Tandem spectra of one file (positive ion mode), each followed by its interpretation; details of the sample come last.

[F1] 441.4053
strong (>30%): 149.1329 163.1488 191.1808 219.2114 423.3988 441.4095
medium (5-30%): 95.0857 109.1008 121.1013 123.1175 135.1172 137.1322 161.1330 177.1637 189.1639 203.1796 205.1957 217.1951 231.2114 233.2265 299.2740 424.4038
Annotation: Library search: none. No confident formula. Fragments with one fitting formula: 137.1322 C10H17+, 109.1008 C8H13+. RT 1103 s.

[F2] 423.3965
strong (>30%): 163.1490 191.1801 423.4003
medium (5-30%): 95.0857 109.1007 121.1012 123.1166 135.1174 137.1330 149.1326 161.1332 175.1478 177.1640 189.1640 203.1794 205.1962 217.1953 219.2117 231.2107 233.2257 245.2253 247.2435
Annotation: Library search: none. No confident formula. Fragments with one fitting formula: 123.1166 C9H15+, 109.1007 C8H13+, 95.0857 C7H11+. RT 1104 s.

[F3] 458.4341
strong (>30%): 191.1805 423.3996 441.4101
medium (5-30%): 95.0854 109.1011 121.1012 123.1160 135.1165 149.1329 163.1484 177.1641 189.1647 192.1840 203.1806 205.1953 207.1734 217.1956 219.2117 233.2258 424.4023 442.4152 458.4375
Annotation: Best ion formula, uncertain: C31H56NO+. This ion alone may not settle the call. RT 1104 s.

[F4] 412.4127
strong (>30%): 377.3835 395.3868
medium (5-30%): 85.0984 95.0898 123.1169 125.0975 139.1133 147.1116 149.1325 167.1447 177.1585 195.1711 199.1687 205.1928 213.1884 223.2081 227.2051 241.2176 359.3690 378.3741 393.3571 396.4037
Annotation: The ion is C26H54NO2+. RT 1108 s.

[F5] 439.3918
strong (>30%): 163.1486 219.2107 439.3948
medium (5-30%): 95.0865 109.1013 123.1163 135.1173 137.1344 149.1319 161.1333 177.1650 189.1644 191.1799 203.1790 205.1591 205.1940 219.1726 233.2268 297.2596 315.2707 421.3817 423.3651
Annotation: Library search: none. No confident formula. Mass differences fit H2O to 421.3817. Fragments with one fitting formula: 123.1163 C9H15+. RT 1110 s.

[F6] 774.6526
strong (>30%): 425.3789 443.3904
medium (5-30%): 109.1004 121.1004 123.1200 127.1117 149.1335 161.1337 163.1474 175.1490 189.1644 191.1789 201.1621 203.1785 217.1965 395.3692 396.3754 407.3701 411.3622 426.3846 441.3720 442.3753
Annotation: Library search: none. No confident formula. Fragments with one fitting formula: 163.1474 C12H19+, 109.1004 C8H13+. RT 1110 s.

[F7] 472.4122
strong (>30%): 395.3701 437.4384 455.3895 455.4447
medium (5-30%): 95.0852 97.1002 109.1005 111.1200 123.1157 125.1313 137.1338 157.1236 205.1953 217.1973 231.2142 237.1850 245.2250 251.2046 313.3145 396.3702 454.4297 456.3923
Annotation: Best ion formula, uncertain: C31H54NO2+. This ion alone may not settle the call. RT 1112 s.

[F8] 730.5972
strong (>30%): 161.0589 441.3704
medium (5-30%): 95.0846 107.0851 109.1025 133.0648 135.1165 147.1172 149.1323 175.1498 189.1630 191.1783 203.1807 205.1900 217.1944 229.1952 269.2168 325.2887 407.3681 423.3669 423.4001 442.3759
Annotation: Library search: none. No confident formula. Fragments with one fitting formula: 135.1165 C10H15+, 107.0851 C8H11+, 95.0846 C7H11+. RT 1113 s.

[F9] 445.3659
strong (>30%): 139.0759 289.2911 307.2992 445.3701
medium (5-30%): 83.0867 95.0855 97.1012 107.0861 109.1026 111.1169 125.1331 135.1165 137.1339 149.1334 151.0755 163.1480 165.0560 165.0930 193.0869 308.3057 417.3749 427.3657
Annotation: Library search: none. No confident formula. Fragments with one fitting formula: 135.1165 C10H15+, 97.1012 C7H13+, 95.0855 C7H11+. RT 1114 s.

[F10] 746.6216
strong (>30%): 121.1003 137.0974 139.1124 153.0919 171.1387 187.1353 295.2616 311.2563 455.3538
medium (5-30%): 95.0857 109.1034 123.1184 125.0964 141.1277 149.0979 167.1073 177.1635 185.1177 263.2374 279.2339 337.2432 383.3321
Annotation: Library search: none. No confident formula. RT 1115 s.

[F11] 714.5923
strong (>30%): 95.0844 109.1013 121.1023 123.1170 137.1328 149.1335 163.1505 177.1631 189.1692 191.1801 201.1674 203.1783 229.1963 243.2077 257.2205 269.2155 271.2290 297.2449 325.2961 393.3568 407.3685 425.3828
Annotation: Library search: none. No confident formula. Fragments with one fitting formula: 95.0844 C7H11+. RT 1115 s.

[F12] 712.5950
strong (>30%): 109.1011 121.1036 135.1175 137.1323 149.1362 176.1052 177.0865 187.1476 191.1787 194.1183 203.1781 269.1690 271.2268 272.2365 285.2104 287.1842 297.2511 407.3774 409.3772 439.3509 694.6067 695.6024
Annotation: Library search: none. No confident formula. Fragments with one fitting formula: 109.1011 C8H13+. RT 1116 s.

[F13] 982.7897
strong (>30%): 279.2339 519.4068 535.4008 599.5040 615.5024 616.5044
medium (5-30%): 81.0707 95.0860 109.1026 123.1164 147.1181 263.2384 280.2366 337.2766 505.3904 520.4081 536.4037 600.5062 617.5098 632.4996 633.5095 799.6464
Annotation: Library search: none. No confident formula. Fragments with one fitting formula: 123.1164 C9H15+. RT 1117 s.

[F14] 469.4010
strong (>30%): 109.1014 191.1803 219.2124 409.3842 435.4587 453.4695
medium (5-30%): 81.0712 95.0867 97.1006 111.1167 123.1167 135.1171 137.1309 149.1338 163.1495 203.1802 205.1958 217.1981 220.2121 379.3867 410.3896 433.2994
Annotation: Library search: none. No confident formula. Fragments with one fitting formula: 137.1309 C10H17+, 123.1167 C9H15+, 111.1167 C8H15+, 97.1006 C7H13+. RT 1120 s.

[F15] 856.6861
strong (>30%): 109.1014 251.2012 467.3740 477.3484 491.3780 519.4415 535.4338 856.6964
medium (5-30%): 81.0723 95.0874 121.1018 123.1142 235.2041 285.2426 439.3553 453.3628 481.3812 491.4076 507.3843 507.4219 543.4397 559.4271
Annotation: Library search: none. No confident formula. RT 1121 s.

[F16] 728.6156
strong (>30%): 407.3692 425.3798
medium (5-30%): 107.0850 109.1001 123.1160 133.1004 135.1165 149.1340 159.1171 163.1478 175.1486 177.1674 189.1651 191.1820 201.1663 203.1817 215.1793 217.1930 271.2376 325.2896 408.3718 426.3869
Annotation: Best ion formula, uncertain: C46H82NO5+. RT 1123 s.

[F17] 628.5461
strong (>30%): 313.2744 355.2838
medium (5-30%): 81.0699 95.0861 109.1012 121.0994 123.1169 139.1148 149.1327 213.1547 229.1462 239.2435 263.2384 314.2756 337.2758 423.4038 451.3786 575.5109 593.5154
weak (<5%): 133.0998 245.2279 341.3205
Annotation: Best ion formula, uncertain: C37H74NO6+. RT 1123 s.

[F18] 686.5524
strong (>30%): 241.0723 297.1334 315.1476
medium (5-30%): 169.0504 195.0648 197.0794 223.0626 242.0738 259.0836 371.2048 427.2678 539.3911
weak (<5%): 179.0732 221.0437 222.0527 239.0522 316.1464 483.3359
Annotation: Best ion formula, uncertain: C39H76NO8+. RT 1127 s.

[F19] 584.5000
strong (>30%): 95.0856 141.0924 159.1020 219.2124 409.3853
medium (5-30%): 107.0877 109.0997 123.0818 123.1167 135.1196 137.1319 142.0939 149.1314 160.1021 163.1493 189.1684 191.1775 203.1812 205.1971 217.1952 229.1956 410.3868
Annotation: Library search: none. No confident formula. Fragments with one fitting formula: 137.1319 C10H17+, 123.1167 C9H15+, 109.0997 C8H13+, 95.0856 C7H11+. RT 1128 s.

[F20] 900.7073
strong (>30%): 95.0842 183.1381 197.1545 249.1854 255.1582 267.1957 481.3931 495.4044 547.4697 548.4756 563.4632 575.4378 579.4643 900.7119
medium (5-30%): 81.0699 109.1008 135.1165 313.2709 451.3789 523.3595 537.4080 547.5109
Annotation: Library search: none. No confident formula. Fragments with one fitting formula: 135.1165 C10H15+, 109.1008 C8H13+, 95.0842 C7H11+, 81.0699 C6H9+. RT 1130 s.

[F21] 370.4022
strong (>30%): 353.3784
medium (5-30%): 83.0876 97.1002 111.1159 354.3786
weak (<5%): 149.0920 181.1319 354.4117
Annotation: Best ion formula, uncertain: C24H52NO+. RT 1131 s.

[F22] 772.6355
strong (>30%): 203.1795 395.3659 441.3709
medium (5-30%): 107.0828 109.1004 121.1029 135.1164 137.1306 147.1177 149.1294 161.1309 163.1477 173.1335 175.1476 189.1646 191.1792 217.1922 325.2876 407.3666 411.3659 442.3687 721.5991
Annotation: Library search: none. No confident formula. Fragments with one fitting formula: 163.1477 C12H19+, 161.1309 C12H17+, 135.1164 C10H15+, 109.1004 C8H13+. RT 1134 s.

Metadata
Organism or sample type: Euphorbia abdelkuri
MS platform: maXis
Extract: ethyl acetate then acetonitrile
Setting: botanical garden greenhouse
Material: whole plant, pooled specimens
Method: LC-MS/MS reverse phase C18, ESI positive, qTOF maXis II
Dataset: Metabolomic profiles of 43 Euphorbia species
Tags: Euphorbia, LC-MS
